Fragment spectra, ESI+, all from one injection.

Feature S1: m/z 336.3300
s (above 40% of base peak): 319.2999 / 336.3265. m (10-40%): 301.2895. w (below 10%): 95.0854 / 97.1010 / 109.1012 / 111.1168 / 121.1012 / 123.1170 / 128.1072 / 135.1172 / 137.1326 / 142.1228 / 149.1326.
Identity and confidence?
Low-mass fragments fit 135.1172 C10H15+, 128.1072 C7H14NO+, 123.1170 C9H15+, 121.1012 C9H13+, 111.1168 C8H15+, 109.1012 C8H13+, 97.1010 C7H13+, 95.0854 C7H11+. It comes off at 769 s.

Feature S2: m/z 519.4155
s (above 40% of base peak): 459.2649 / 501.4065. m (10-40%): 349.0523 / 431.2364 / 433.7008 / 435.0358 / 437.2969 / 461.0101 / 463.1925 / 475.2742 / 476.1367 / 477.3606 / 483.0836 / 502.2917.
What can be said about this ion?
Best ion formula, uncertain: C31H55N2O4+. It comes off at 1072 s.

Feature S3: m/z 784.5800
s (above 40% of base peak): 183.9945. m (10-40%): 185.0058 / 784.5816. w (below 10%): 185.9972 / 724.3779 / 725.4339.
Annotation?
A weak lead: PC 36:4, C44H80NO8P, [M+H]+. The selected precursor is its M+2 isotope peak. It comes off at 1122 s.

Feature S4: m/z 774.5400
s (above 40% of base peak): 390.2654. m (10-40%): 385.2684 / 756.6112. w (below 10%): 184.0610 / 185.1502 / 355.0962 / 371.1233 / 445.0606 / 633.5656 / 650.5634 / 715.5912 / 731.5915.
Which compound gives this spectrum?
Best ion formula, uncertain: C45H77NO7P+. A better scan would help confirm this. It comes off at 1188 s.
Peaks: 390.2654 = C23H36NO4+; 184.0610 = C8H10NO4+

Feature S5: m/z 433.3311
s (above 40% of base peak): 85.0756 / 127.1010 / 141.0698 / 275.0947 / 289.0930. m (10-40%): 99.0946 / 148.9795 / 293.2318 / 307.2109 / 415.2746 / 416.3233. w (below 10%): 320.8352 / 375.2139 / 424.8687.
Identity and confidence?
Low-mass fragments fit 141.0698 C11H9+, 85.0756 C4H9N2+. It comes off at 1379 s.

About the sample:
Species: Homo sapiens
Acquired on: LTQ Velos ETD
Sample: material: cerebrospinal fluid; method: LC-MS/MS lipidomics, positive mode; clinical group: reference population, no known metabolic disease
Title: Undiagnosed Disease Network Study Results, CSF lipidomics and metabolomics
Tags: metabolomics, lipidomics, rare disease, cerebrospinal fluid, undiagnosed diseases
